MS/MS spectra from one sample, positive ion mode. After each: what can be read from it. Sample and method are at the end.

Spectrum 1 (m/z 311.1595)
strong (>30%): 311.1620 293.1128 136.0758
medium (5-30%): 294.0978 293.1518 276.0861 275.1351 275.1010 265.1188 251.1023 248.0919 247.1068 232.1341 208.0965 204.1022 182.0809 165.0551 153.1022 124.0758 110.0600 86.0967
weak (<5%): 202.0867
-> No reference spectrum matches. Formula: undetermined. Low-mass fragments fit 153.1022 C8H13N2O+, 136.0758 C8H10NO+, 124.0758 C7H10NO+, 110.0600 C6H8NO+, 86.0967 C5H12N+. Retention 2.0 min.

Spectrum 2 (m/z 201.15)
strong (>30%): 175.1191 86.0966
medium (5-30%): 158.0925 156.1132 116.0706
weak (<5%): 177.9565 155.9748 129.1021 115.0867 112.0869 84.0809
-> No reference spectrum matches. Formula: undetermined. Retention 2.2 min.

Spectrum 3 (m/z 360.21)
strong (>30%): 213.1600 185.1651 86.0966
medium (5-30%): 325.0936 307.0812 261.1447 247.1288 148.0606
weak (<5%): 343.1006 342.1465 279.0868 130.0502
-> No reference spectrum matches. Formula: undetermined. Low-mass fragments fit 148.0606 C5H10NO4+, 86.0966 C5H12N+. Retention 2.4 min.

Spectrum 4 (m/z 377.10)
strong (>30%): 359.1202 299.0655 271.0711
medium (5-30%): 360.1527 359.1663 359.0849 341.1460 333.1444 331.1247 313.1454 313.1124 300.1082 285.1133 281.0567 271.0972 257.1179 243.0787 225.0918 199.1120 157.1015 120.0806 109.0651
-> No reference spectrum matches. Formula: undetermined. Low-mass fragments fit 120.0806 C8H10N+, 109.0651 C7H9O+. Retention 2.9 min.

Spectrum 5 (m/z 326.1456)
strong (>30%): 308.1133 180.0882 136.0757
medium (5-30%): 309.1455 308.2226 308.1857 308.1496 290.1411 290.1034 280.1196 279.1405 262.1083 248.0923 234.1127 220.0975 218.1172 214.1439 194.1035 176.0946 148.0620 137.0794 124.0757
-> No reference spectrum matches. Formula: undetermined. Low-mass fragments fit 148.0620 C6H6N5+, 136.0757 C8H10NO+, 124.0757 C7H10NO+. Retention 3.1 min.

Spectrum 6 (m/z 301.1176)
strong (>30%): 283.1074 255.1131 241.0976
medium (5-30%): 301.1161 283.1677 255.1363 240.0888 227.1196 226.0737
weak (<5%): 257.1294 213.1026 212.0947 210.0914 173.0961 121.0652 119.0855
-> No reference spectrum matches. Formula: undetermined. Retention 6.0 min.

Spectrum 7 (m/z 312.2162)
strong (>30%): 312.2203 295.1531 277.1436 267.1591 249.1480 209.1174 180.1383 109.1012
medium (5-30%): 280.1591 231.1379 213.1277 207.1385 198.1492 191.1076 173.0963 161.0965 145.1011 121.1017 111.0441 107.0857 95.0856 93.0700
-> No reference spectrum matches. Formula: undetermined. Low-mass fragments fit 121.1017 C9H13+, 111.0441 C6H7O2+, 109.1012 C8H13+, 107.0857 C8H11+, 95.0856 C7H11+, 93.0700 C7H9+. Retention 6.8 min.

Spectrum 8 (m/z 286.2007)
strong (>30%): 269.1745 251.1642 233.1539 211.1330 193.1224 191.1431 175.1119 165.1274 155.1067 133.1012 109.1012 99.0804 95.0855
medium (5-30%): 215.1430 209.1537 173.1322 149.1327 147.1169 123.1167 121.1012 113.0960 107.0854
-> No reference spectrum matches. Formula: undetermined. Low-mass fragments fit 165.1274 C11H17O+, 155.1067 C9H15O2+, 149.1327 C11H17+, 123.1167 C9H15+, 121.1012 C9H13+, 113.0960 C7H13O+, 109.1012 C8H13+, 107.0854 C8H11+, 99.0804 C6H11O+, 95.0855 C7H11+. Retention 7.1 min.

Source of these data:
Source given for the study: environmental samples
MS platform: Q Exactive
This injection: extract: PPL solid-phase extraction, methanol elution; material: seawater dissolved organic matter; method: C18 reverse phase, positive ESI, Q Exactive; latitude and longitude as deposited: 34.85 N, 121.41 W
Title: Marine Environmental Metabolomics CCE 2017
